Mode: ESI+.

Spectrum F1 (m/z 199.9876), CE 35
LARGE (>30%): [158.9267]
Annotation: Reads as inorganic or metal-containing ion. It comes off at 2768 s.

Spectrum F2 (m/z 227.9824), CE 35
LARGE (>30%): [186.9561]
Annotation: Ranked ion formulas (unconfirmed): C6H8Cl2NO4+ (score 0.19, explains 62%). It comes off at 3104 s.

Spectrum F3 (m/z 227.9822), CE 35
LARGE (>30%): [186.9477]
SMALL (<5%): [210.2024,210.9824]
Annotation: Reads as inorganic or metal-containing ion. A better scan would help confirm this. It comes off at 3224 s.

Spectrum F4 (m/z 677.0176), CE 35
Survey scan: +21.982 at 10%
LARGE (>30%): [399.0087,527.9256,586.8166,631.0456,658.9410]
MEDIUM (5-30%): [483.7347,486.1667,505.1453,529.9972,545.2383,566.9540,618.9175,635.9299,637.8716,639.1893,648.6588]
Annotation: Reads as inorganic or metal-containing ion. It comes off at 3022 s.

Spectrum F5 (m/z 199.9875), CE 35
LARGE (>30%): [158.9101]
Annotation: Reads as inorganic or metal-containing ion. A better scan would help confirm this. It comes off at 3276 s.

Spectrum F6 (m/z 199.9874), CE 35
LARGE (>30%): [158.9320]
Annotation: Reads as inorganic or metal-containing ion. It comes off at 2898 s.

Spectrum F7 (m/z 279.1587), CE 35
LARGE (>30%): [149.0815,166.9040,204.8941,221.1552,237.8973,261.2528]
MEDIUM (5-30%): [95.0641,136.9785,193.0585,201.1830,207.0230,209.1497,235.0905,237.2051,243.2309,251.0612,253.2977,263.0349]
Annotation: Best ion formula, uncertain: C16H23O4+. Some main peaks are unassigned, so the spectrum may be mixed. It comes off at 3419 s.

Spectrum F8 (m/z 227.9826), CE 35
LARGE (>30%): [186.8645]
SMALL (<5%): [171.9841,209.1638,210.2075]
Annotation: Reads as inorganic or metal-containing ion. It comes off at 3334 s.

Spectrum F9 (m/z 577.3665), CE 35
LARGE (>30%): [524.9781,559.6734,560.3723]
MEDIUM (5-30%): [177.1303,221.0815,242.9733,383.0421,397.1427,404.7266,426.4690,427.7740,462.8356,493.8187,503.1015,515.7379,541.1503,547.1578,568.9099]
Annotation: Reads as multiply charged ion. Another ion of the same compound would help confirm this. It comes off at 2908 s.

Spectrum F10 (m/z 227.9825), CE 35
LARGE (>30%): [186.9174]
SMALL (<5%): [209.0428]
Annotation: Reads as inorganic or metal-containing ion. It comes off at 2973 s.

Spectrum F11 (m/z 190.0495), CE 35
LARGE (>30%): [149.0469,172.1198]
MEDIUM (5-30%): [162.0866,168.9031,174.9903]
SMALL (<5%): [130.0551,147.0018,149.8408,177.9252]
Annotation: Best ion formula, uncertain: C10H8NO3+. It comes off at 3257 s.
Peak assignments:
  149.0469 C8H7NO2+•

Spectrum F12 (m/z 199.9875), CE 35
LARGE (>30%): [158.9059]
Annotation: Reads as inorganic or metal-containing ion. A better scan would help confirm this. It comes off at 2844 s.

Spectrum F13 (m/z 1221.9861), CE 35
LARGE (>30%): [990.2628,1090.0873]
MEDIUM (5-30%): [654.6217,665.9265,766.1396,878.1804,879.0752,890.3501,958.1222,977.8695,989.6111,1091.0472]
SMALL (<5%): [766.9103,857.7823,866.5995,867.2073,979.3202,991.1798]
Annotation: Best ion formula, uncertain: C75H134N2O8P+. Some main peaks are unassigned, so the spectrum may be mixed. It comes off at 3062 s.

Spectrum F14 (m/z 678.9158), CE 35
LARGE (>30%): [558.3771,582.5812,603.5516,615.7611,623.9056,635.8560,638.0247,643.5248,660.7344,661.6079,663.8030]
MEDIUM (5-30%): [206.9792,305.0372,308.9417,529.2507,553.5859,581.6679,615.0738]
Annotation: Reads as inorganic or metal-containing ion. It comes off at 3006 s.

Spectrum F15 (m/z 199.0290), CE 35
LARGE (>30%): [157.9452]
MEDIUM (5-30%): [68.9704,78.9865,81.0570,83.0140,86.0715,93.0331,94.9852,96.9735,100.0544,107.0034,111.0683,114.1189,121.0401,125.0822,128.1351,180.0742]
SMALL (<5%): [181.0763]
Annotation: Not annotated. It comes off at 3374 s.

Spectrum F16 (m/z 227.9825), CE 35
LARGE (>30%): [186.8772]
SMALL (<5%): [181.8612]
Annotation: Reads as inorganic or metal-containing ion. A better scan would help confirm this. It comes off at 2845 s.

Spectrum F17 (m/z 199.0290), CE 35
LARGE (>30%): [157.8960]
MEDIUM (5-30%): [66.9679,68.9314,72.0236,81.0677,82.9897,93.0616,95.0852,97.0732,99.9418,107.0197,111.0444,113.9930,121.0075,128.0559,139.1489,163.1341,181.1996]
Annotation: Low-mass fragments fit 111.0444 C6H7O2+. It comes off at 3322 s.

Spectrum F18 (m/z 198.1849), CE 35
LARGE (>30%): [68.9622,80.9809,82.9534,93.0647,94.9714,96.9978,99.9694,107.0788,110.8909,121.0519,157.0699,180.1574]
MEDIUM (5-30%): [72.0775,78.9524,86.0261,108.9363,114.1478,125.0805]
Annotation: Best ion formula, uncertain: C12H24NO+. Some main peaks are unassigned, so the spectrum may be mixed. It comes off at 2713 s.

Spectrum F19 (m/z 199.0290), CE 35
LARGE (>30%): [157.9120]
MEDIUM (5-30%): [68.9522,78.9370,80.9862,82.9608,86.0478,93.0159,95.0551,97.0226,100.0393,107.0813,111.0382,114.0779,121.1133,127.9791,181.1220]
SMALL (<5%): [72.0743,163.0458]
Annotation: Not annotated. It comes off at 3093 s.

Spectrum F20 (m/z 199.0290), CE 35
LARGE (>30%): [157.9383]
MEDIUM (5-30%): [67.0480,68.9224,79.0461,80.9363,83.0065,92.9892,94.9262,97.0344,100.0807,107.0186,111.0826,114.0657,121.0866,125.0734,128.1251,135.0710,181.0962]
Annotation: Unassigned. The spectrum may be mixed. It comes off at 3394 s.

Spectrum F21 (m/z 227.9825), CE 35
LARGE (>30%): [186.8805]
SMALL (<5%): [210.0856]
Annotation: Reads as inorganic or metal-containing ion. It comes off at 3049 s.

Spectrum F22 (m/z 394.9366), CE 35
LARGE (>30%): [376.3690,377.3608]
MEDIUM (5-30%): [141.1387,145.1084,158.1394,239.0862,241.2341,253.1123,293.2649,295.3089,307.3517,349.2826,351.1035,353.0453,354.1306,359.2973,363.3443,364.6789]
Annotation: Low-mass fragments fit 158.1394 C6H16N5+, 145.1084 C5H13N4O+, 141.1387 C8H17N2+. It comes off at 3195 s.

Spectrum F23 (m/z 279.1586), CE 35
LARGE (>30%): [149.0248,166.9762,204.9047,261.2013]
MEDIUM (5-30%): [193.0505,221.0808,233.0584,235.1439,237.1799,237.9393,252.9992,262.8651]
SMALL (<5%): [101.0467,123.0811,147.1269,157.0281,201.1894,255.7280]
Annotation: Best ion formula, uncertain: C16H23O4+. Some main peaks are unassigned, so the spectrum may be mixed. The spectrum may be mixed. It comes off at 3064 s.

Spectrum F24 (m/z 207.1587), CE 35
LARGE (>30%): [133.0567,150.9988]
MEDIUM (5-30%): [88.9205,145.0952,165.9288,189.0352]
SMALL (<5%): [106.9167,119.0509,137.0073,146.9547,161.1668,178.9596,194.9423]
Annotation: Best ion formula, uncertain: C10H23O4+. A better scan would help confirm this. Some main peaks are unassigned, so the spectrum may be mixed. It comes off at 3064 s.

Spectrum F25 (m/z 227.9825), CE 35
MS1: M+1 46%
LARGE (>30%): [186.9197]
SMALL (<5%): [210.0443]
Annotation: Reads as inorganic or metal-containing ion. A better scan would help confirm this. It comes off at 3278 s.

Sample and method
Instrument: LTQ-FT (Thermo Fisher Scientific)
Sample: blank injection
Project: LC-MS analysis of parsley
